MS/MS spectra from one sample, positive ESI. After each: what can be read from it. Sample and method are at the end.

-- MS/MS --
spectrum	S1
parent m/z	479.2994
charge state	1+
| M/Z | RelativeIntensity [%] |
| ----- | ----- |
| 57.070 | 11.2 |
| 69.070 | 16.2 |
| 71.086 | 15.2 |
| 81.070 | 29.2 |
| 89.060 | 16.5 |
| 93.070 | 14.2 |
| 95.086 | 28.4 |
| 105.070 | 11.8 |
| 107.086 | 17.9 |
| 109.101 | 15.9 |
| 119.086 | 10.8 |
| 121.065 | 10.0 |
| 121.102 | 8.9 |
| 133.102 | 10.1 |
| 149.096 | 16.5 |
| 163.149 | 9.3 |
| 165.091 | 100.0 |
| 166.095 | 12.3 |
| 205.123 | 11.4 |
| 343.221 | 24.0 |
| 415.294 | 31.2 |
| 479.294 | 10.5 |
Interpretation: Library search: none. No formula scored well. Small ions: 163.149 C12H19+, 149.096 C10H13O+, 133.102 C10H13+, 121.102 C9H13+, 121.065 C8H9O+, 119.086 C9H11+, 109.101 C8H13+, 107.086 C8H11+, 105.070 C8H9+, 95.086 C7H11+, 93.070 C7H9+, 89.060 C4H9O2+, 81.070 C6H9+, 71.086 C5H11+, 69.070 C5H9+, 57.070 C4H9+. Commonly read as 89.060 (polyethylene glycol unit), though other structures fit. It comes off at 5.6 min.

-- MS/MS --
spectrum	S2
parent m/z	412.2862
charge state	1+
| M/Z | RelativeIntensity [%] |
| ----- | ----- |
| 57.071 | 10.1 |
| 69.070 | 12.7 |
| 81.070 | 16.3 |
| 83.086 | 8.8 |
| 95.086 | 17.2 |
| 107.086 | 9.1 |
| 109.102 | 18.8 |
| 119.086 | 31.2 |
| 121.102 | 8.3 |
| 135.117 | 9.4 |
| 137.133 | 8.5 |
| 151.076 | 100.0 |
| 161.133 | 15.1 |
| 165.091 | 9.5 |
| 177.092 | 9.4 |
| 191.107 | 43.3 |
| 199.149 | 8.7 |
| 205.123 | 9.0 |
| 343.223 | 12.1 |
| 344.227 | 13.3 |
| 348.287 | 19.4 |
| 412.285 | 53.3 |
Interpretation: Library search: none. Formula candidates: C26H38NO3+ (score 0.19, explains 86%). Small ions: 161.133 C12H17+, 137.133 C10H17+, 135.117 C10H15+, 121.102 C9H13+, 119.086 C9H11+, 109.102 C8H13+, 107.086 C8H11+, 95.086 C7H11+, 83.086 C6H11+, 81.070 C6H9+, 69.070 C5H9+, 57.071 C4H9+. It comes off at 5.7 min.

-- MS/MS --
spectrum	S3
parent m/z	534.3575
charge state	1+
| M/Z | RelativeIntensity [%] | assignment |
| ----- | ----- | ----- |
| 55.038 | 2.9 |  |
| 57.070 | 6.4 | C4H9+ |
| 67.055 | 2.7 |  |
| 69.070 | 2.3 |  |
| 71.086 | 4.5 | C5H11+ |
| 73.029 | 2.6 |  |
| 81.070 | 3.0 |  |
| 85.101 | 5.0 | C6H13+ |
| 87.044 | 2.6 |  |
| 89.060 | 15.2 |  |
| 91.889 | 3.5 |  |
| 95.086 | 2.5 |  |
| 99.081 | 2.2 |  |
| 107.086 | 2.6 |  |
| 121.102 | 2.0 |  |
| 133.086 | 6.5 |  |
| 145.069 | 3.3 |  |
| 177.113 | 2.0 |  |
| 493.329 | 100.0 | C30H46NaO4+ |
| 494.332 | 35.6 |  |
| 495.345 | 61.0 | C30H48NaO4+ |
| 511.341 | 2.1 |  |
Interpretation: Ion formula probably C32H49NNaO4+. Another ion of the same compound would help confirm this. Confidence 0.61. It comes off at 5.7 min.

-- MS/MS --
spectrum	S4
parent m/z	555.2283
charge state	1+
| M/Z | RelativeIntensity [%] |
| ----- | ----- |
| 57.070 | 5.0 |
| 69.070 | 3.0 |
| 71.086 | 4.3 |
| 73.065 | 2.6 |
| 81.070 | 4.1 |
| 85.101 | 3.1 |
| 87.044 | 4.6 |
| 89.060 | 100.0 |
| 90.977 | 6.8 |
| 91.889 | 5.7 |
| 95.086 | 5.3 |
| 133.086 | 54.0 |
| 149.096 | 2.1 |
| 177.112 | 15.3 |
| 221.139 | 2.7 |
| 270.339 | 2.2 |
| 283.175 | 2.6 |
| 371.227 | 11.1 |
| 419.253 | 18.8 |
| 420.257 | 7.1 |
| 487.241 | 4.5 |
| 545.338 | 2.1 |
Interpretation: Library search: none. No formula scored well. Small ions: 133.086 C6H13O3+, 95.086 C7H11+, 89.060 C4H9O2+, 57.070 C4H9+. Commonly read as 133.086 (polyethylene glycol unit), 89.060 (polyethylene glycol unit), though other structures fit. It comes off at 5.9 min.

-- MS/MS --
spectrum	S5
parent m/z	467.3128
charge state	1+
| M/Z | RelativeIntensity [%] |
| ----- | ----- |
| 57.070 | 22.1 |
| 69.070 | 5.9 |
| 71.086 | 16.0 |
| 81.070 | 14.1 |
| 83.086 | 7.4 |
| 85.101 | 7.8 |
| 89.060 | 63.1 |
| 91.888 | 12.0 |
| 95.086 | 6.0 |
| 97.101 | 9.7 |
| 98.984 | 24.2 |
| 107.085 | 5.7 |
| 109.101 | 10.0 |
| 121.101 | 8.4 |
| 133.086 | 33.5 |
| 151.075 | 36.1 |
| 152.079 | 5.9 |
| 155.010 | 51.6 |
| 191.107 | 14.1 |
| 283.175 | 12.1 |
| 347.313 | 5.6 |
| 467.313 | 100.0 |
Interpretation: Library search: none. Formula candidates: C23H48O7P+ (score 0.68, explains 93%). Top candidate: [M+H]+ of C23H47O7P. Under C23H48O7P+: fragments: 191.107 C12H15O2+, 155.010 C3H8O5P+, 151.075 C9H11O2+, 133.086 C6H13O3+, 121.101 C9H13+, 109.101 C8H13+, 107.085 C8H11+, 98.984 H4O4P+, 97.101 C7H13+, 95.086 C7H11+, 89.060 C4H9O2+, 85.101 C6H13+, 83.086 C6H11+, 81.070 C6H9+, 71.086 C5H11+, 69.070 C5H9+, 57.070 C4H9+. It comes off at 5.9 min.

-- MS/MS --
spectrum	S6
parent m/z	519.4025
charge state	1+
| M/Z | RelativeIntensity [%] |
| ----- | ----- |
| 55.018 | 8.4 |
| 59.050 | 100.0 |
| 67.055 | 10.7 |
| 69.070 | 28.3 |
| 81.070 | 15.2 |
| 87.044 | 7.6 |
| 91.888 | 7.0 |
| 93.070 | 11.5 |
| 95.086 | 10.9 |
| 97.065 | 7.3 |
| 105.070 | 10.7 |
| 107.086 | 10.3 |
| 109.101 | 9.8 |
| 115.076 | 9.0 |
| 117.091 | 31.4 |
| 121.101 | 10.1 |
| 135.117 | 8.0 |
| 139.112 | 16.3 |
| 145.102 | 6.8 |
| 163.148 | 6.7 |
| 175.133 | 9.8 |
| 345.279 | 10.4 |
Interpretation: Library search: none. Formula candidates: C32H55O5+ (score 0.83, explains 96%). Top candidate: [M+H]+ of C32H54O5. Under C32H55O5+: main product ions: 345.279 C23H37O2+, 175.133 C9H19O3+, 163.148 C12H19+, 145.102 C11H13+, 139.112 C9H15O+, 135.117 C10H15+, 121.101 C9H13+, 117.091 C6H13O2+, 115.076 C6H11O2+, 109.101 C8H13+, 107.086 C8H11+, 105.070 C8H9+, 97.065 C6H9O+, 95.086 C7H11+, 93.070 C7H9+, 87.044 C4H7O2+, 81.070 C6H9+, 69.070 C5H9+, 67.055 C5H7+, 59.050 C3H7O+, 55.018 C3H3O+. It comes off at 6.1 min.

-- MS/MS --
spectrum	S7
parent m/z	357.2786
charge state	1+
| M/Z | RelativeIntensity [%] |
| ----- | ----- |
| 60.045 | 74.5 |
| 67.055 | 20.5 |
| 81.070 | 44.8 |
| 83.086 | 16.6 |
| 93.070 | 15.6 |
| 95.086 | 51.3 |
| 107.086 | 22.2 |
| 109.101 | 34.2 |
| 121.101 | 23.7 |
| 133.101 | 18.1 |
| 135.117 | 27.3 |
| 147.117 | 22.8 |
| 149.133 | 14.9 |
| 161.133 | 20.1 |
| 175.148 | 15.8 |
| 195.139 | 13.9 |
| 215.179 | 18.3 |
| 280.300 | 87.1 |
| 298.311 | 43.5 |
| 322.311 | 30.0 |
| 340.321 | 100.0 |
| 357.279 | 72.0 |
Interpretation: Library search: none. No formula scored well. Small ions: 161.133 C12H17+, 149.133 C11H17+, 147.117 C11H15+, 135.117 C10H15+, 133.101 C10H13+, 121.101 C9H13+, 109.101 C8H13+, 107.086 C8H11+, 95.086 C7H11+, 93.070 C7H9+, 83.086 C6H11+, 81.070 C6H9+, 67.055 C5H7+, 60.045 C2H6NO+. It comes off at 6.2 min.

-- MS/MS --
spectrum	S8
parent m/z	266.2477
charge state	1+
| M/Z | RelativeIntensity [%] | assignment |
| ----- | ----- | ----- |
| 55.018 | 4.2 | C3H3O+ |
| 55.055 | 1.9 | C4H7+ |
| 57.070 | 1.4 | C4H9+ |
| 64.025 | 1.3 |  |
| 69.070 | 5.6 | C5H9+ |
| 72.081 | 1.3 | C4H10N+ |
| 81.070 | 1.9 | C6H9+ |
| 83.086 | 5.9 | C6H11+ |
| 86.097 | 15.1 | C5H12N+ |
| 89.090 | 1.7 |  |
| 90.977 | 9.2 |  |
| 95.085 | 1.6 | C7H11+ |
| 97.101 | 2.8 | C7H13+ |
| 98.984 | 6.1 |  |
| 99.080 | 2.2 | C6H11O+ |
| 112.076 | 3.0 | C6H10NO+ |
| 136.062 | 3.2 |  |
| 158.964 | 2.3 |  |
| 179.105 | 1.6 |  |
| 209.079 | 2.8 |  |
| 226.253 | 2.7 |  |
| 266.248 | 100.0 | C17H32NO+ (precursor) |
Interpretation: Ion formula probably C17H32NO+. Confidence 0.82. It comes off at 6.3 min.

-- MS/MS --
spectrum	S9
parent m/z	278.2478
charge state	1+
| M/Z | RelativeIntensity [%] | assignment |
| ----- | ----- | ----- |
| 55.055 | 3.5 | C4H7+ |
| 57.070 | 5.9 | C4H9+ |
| 64.978 | 3.1 |  |
| 67.055 | 11.2 | C5H7+ |
| 69.070 | 5.6 | C5H9+ |
| 72.081 | 6.1 | C4H10N+ |
| 81.034 | 5.3 | C5H5O+ |
| 81.070 | 15.0 | C6H9+ |
| 83.086 | 4.3 | C6H11+ |
| 90.977 | 6.4 |  |
| 93.070 | 3.3 | C7H9+ |
| 95.049 | 5.1 | C6H7O+ |
| 95.086 | 15.8 | C7H11+ |
| 97.065 | 3.1 | C6H9O+ |
| 97.101 | 3.6 | C7H13+ |
| 98.060 | 9.1 | C5H8NO+ |
| 107.086 | 2.5 | C8H11+ |
| 109.101 | 10.2 | C8H13+ |
| 115.075 | 2.9 |  |
| 123.117 | 5.6 | C9H15+ |
| 149.024 | 8.4 |  |
| 278.248 | 100.0 | C18H32NO+ (precursor) |
Interpretation: Likely formula C18H31NO ([M+H]+, ion C18H32NO+). Confidence 0.77. It comes off at 6.4 min.

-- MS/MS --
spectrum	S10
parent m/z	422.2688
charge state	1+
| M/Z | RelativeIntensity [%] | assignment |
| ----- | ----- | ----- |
| 57.070 | 7.3 | C4H9+ |
| 69.070 | 32.6 | C5H9+ |
| 81.070 | 14.9 | C6H9+ |
| 84.081 | 12.2 | C5H10N+ |
| 85.101 | 7.7 | C6H13+ |
| 86.096 | 56.2 | C5H12N+ |
| 89.060 | 13.4 |  |
| 90.977 | 14.5 |  |
| 95.086 | 10.3 | C7H11+ |
| 109.102 | 19.9 | C8H13+ |
| 112.076 | 100.0 | C6H10NO+ |
| 121.101 | 9.7 | C9H13+ |
| 123.117 | 7.0 | C9H15+ |
| 135.044 | 19.5 | C8H7O2+ |
| 135.117 | 12.0 | C10H15+ |
| 140.107 | 25.2 | C8H14NO+ |
| 161.060 | 8.0 | C10H9O2+ |
| 161.132 | 18.3 | C12H17+ |
| 201.055 | 26.0 | C12H9O3+ |
| 274.217 | 16.5 | C18H28NO+ |
| 286.144 | 20.3 | C17H20NO3+ |
| 422.270 | 26.3 | C27H36NO3+ (precursor) |
Interpretation: Likely formula C27H35NO3 ([M+H]+, ion C27H36NO3+). Confidence 0.77. It comes off at 6.5 min.
Possible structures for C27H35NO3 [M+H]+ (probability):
  10% CC(C)=CCCC1=CCC(C=Cc2ccc3c(c2)OCO3)C(C(=O)N2CCCCC2)C1 (in silico)
  90% something else

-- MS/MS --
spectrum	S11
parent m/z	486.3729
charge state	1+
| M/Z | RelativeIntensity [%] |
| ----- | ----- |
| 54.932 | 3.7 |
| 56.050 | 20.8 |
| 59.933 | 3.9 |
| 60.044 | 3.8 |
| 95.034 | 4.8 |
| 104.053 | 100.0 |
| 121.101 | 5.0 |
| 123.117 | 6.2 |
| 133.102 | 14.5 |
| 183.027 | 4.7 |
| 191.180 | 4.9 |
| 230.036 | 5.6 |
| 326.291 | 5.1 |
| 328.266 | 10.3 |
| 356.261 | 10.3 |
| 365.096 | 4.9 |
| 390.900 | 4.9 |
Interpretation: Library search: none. No formula scored well. Small ions: 133.102 C10H13+, 123.117 C9H15+, 121.101 C9H13+, 56.050 C3H6N+. It comes off at 6.5 min.

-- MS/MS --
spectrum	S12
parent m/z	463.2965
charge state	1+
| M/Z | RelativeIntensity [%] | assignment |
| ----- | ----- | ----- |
| 57.070 | 4.3 | C4H9+ |
| 58.993 | 3.1 |  |
| 64.978 | 3.4 |  |
| 69.070 | 4.8 | C5H9+ |
| 81.070 | 9.6 | C6H9+ |
| 90.977 | 8.2 |  |
| 91.888 | 6.3 |  |
| 95.086 | 8.0 | C7H11+ |
| 97.065 | 5.4 | C6H9O+ |
| 109.101 | 6.2 | C8H13+ |
| 121.101 | 5.2 | C9H13+ |
| 158.965 | 4.0 |  |
| 165.091 | 23.9 | C10H13O2+ |
| 187.075 | 4.1 | C12H11O2+ |
| 216.053 | 3.4 | C11H8N2O3+• |
| 272.238 | 3.6 | C19H30N+ |
| 418.941 | 4.9 |  |
| 427.873 | 4.4 |  |
| 463.297 | 100.0 | C29H39N2O3+ (precursor) |
Interpretation: Ion formula probably C29H39N2O3+. Another ion of the same compound would help confirm this. Confidence 0.82. It comes off at 6.5 min.

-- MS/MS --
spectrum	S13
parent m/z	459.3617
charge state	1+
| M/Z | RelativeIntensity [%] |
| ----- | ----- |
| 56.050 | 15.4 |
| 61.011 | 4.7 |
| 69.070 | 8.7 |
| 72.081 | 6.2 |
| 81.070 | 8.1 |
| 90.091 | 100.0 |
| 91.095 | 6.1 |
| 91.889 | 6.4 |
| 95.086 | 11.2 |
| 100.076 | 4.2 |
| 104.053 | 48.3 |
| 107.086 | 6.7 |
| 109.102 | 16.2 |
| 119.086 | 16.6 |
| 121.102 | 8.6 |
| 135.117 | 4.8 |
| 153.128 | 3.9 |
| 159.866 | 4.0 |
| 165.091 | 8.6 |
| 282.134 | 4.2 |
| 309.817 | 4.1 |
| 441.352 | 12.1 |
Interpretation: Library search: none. Formula candidates: C25H51N2O3S+ (score 0.50, explains 87%). Top candidate: [M+H]+ of C25H50N2O3S. Under C25H51N2O3S+: fragment formulas: 441.352 C25H49N2O2S+, 165.091 C10H13O2+, 135.117 C10H15+, 121.102 C9H13+, 119.086 C9H11+, 109.102 C8H13+, 107.086 C8H11+, 104.053 C4H10NS+, 100.076 C5H10NO+, 95.086 C7H11+, 90.091 C4H12NO+, 81.070 C6H9+, 72.081 C4H10N+, 69.070 C5H9+, 61.011 C2H5S+, 56.050 C3H6N+. Neutral losses: H2O to 441.352. It comes off at 6.6 min.

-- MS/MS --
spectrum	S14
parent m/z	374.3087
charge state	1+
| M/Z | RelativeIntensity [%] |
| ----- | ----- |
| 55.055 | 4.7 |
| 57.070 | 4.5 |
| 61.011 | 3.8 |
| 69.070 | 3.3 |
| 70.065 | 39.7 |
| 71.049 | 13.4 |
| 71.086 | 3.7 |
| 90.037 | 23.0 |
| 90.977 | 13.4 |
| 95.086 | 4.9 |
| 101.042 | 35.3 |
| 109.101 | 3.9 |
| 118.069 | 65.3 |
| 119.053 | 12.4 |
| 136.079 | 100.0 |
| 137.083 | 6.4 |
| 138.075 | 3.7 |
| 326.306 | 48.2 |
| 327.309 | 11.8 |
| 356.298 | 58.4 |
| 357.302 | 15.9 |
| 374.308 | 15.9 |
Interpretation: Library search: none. Formula candidates: C21H44NO2S+ (score 0.41, explains 86%). Neutral losses: H2O to 356.298, CH4S to 326.306. Small ions: 71.049 C4H7O+, 70.065 C4H8N+. Commonly read as 70.065 (proline immonium), though other structures fit. It comes off at 6.6 min.

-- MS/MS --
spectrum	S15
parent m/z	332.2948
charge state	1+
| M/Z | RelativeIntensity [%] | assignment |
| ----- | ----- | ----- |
| 55.055 | 16.8 | C4H7+ |
| 57.070 | 54.4 | C4H9+ |
| 67.055 | 42.3 | C5H7+ |
| 69.070 | 26.7 | C5H9+ |
| 79.054 | 30.1 | C6H7+ |
| 81.070 | 45.9 | C6H9+ |
| 91.054 | 23.2 | C7H7+ |
| 93.070 | 41.3 | C7H9+ |
| 95.086 | 41.7 | C7H11+ |
| 97.065 | 34.8 | C6H9O+ |
| 98.060 | 19.2 | C5H8NO+ |
| 107.086 | 28.7 | C8H11+ |
| 109.101 | 24.1 | C8H13+ |
| 113.060 | 17.6 |  |
| 119.086 | 18.7 | C9H11+ |
| 121.101 | 60.8 | C9H13+ |
| 123.081 | 24.5 | C8H11O+ |
| 128.954 | 17.0 |  |
| 135.117 | 34.1 | C10H15+ |
| 149.060 | 100.0 |  |
| 169.086 | 20.6 |  |
| 332.295 | 44.2 | C22H38NO+ (precursor) |
Interpretation: Ion formula C22H38NO+; adduct and structure open. Confidence 0.95. It comes off at 6.7 min.

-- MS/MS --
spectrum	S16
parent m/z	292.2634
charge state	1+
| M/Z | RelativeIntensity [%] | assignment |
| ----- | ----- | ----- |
| 57.070 | 1.9 | C4H9+ |
| 69.070 | 7.0 | C5H9+ |
| 81.034 | 4.1 | C5H5O+ |
| 81.070 | 1.6 | C6H9+ |
| 86.097 | 5.7 | C5H12N+ |
| 90.976 | 2.8 |  |
| 95.049 | 4.3 | C6H7O+ |
| 95.086 | 2.2 | C7H11+ |
| 99.081 | 1.6 | C6H11O+ |
| 99.951 | 1.6 |  |
| 104.007 | 1.6 |  |
| 112.076 | 4.6 | C6H10NO+ |
| 152.008 | 1.9 |  |
| 156.949 | 2.0 |  |
| 157.050 | 2.6 |  |
| 184.889 | 21.1 |  |
| 207.175 | 3.0 | C14H23O+ |
| 214.942 | 1.8 |  |
| 258.887 | 1.9 |  |
| 260.831 | 1.6 |  |
| 274.283 | 1.9 |  |
| 292.264 | 100.0 | C19H34NO+ (precursor) |
Interpretation: Ion formula C19H34NO+; adduct and structure open. Confidence 0.99. It comes off at 6.8 min.

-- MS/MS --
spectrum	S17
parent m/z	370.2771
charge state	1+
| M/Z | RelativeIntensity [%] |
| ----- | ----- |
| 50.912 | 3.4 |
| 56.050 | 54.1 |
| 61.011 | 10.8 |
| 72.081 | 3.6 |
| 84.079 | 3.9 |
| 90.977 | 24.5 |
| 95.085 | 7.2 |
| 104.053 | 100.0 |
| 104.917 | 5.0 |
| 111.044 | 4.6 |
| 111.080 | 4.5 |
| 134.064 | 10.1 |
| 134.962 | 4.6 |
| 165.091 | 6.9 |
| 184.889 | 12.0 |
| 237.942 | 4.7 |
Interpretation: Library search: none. Formula candidates: C21H40NO2S+ (score 0.56, explains 61%). Top candidate: [M+H]+ of C21H39NO2S. Under C21H40NO2S+: peaks explained: 165.091 C10H13O2+, 134.064 C5H12NOS+, 111.080 C7H11O+, 111.044 C6H7O2+, 104.053 C4H10NS+, 95.085 C7H11+, 61.011 C2H5S+, 56.050 C3H6N+. It comes off at 6.8 min.

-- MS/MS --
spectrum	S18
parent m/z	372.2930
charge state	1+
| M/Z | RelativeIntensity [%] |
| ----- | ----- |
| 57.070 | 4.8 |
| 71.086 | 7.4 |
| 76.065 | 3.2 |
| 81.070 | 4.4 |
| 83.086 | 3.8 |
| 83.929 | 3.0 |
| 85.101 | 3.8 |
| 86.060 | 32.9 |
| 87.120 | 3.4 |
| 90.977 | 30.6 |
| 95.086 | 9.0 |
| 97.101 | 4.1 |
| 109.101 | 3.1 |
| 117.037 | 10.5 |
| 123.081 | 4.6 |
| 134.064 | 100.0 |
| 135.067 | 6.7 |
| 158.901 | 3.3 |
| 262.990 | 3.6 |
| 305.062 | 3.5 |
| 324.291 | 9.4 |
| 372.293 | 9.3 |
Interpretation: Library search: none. No formula scored well. Small ions: 95.086 C7H11+, 86.060 C4H8NO+, 71.086 C5H11+. It comes off at 7.1 min.

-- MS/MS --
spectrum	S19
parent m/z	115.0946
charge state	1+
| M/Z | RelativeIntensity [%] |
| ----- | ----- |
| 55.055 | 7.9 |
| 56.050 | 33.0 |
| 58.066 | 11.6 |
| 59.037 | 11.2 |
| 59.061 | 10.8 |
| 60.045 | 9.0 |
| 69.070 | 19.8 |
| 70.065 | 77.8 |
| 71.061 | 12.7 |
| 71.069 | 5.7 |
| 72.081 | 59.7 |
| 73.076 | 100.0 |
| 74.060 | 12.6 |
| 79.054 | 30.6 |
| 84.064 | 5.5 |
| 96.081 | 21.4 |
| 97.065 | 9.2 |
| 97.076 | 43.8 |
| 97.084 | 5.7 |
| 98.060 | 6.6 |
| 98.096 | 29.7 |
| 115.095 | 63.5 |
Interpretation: Likely formula C6H11NO ([M+H]+, ion C6H12NO+). The selected precursor is its M+1 isotope peak. Confidence 0.71. It comes off at 7.4 min.
